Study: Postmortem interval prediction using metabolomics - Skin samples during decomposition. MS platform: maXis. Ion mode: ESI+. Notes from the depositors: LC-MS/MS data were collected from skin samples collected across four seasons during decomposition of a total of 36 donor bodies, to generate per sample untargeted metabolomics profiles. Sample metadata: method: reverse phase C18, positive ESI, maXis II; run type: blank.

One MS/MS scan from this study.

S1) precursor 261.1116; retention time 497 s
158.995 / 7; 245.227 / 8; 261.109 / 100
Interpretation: Ion formula probably C13H18NaO4+. Another ion of the same compound would help confirm this.
